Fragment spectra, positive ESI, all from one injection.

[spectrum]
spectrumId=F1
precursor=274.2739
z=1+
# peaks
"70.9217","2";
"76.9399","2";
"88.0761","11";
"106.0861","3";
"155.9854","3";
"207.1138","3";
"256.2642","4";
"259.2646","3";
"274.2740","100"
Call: Neutral losses: H2O to 256.2642. Assigned ions: 256.2642 C16H34NO+, 88.0761 C4H10NO+. [M+H]+ of C16H35NO2; a weak lead is Lauryldiethanolamine, CCCCCCCCCCCCN(CCO)CCO or something close to it. Class: Organonitrogen compounds. Estimated probability 0.56. Elutes at 7.6 min.
Ranked candidates: Lauryldiethanolamine, CCCCCCCCCCCCN(CCO)CCO as [M+H]+, p=56% | Palmitic acid, CCCCCCCCCCCCCCCC(=O)O as [M+NH4]+, p=13% | none of these, p=31%

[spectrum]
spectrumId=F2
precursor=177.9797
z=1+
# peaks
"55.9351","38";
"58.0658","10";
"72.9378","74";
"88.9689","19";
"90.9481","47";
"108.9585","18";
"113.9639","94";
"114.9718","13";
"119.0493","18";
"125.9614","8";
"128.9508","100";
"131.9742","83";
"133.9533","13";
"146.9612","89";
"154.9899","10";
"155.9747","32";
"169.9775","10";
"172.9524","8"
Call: Likely inorganic or metal-containing ion. Estimated probability 0.80. Elutes at 12.0 min.

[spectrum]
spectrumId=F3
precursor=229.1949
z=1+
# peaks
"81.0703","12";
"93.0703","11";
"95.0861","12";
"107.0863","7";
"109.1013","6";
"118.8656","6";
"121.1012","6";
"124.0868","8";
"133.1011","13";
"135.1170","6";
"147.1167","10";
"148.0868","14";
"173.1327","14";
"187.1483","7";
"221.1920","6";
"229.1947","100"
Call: Neutral losses: C3H6 to 187.1483, C4H8 to 173.1327. Assigned ions: 173.1327 C13H17+, 133.1011 C10H13+. Ion formula probably C17H25+. Estimated probability 0.75. Elutes at 6.8 min.

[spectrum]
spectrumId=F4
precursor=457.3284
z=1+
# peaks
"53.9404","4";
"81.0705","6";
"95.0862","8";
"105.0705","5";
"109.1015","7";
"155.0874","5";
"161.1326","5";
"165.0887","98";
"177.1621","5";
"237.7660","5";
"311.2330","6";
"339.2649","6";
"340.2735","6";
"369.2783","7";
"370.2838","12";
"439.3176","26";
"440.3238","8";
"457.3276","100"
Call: Neutral losses: H2O to 439.3176. Ion formula probably C27H46NaO4+. This ion alone may not settle the call. Estimated probability 0.57. Elutes at 7.2 min.

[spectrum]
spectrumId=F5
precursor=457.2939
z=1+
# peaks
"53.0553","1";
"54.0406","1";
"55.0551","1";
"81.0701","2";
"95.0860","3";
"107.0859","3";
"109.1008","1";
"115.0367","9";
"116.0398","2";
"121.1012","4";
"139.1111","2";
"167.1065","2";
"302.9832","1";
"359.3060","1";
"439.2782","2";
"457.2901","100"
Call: By mass alone: 121.1012 C9H13+, 107.0859 C8H11+, 95.0860 C7H11+. Elutes at 7.0 min.

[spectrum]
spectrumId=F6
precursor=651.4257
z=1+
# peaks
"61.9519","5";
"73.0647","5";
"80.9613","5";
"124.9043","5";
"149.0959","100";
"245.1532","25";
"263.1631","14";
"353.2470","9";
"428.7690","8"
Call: Formula candidates: C35H64NaO7S+, score 0.21. Elutes at 6.8 min.

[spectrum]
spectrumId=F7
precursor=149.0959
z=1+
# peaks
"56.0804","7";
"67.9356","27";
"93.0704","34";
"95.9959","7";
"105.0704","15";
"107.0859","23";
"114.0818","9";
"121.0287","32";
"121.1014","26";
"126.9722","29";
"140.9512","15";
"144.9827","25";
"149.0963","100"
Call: Neutral losses: CO to 121.1014, C2H2O to 107.0859. Ion formula probably C10H13O+. Possibly formed in the source. Elutes at 7.6 min.

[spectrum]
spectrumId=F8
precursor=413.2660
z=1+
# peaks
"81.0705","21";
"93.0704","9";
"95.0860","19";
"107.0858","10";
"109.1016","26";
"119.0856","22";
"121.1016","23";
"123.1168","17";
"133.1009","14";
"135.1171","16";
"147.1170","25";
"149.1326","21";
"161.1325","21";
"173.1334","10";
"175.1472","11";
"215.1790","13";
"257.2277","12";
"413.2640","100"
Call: By mass alone: 147.1170 C11H15+, 121.1016 C9H13+, 109.1016 C8H13+. Formula candidates: C24H38NaO4+, score 0.13. Elutes at 7.1 min.

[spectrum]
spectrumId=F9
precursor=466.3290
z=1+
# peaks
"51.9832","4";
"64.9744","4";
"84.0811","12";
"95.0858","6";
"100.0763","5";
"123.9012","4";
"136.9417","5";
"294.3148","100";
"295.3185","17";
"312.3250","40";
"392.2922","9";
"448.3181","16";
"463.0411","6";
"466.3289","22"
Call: Neutral losses: H2O to 448.3181. Fragments: 448.3181 C23H47NO5P+, 392.2922 C20H43NO4P+, 100.0763 C5H10NO+, 95.0858 C7H11+, 84.0811 C5H10N+. Composition C23H49NO6P+; not identified further. Elutes at 7.0 min.

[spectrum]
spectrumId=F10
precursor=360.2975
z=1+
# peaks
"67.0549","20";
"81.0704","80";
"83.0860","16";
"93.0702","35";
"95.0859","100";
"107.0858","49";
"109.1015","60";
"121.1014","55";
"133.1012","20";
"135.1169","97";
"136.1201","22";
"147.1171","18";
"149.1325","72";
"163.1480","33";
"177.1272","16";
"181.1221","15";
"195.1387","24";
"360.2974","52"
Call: [M+H-H2O]+ of C24H40O3; best candidate, uncertain: Lithocholic acid, CC(CCC(=O)O)C1CCC2C3CCC4CC(O)CCC4(C)C3CCC12C. Class: Steroids and steroid derivatives. The selected precursor is its M+1 isotope peak. Estimated probability 0.56. Elutes at 6.6 min.

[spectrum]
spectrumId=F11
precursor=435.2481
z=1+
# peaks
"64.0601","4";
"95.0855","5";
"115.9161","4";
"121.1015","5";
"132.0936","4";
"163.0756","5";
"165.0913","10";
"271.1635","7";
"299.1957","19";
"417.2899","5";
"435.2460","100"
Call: By mass alone: 121.1015 C9H13+, 95.0855 C7H11+. Elutes at 7.1 min.

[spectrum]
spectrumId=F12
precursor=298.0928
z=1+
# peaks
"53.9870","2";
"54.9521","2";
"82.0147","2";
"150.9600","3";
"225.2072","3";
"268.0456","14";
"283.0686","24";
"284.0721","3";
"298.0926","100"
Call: Formula candidates: C13H16NO7+, score 0.38. Elutes at 7.0 min.

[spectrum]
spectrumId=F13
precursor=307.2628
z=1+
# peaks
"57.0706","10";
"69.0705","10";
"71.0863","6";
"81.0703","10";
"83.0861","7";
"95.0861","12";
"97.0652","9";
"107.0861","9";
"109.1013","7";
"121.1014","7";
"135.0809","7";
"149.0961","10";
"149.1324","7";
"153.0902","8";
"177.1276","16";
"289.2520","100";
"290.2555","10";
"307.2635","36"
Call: Neutral losses: H2O to 289.2520. Assigned ions: 289.2520 C20H33O+, 177.1276 C12H17O+, 95.0861 C7H11+, 69.0705 C5H9+. C20H35O2+; most likely C20H34O2 as [M+H]+. No structure assigned. Estimated probability 0.85. Elutes at 7.0 min.

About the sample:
Sample origin: Rattus norvegicus
MS platform: Q Exactive
Material: feces
Latitude and longitude as deposited: 42.06 N, 87.67 W
Extract: methanol-water methanol-water (1:1)
Sleep: ad libitum
Time: time point 4
Strain: Sprague Dawley
Treatment: control diet
Method: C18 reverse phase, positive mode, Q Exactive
Title: ONR Primary - Stool and Plasma
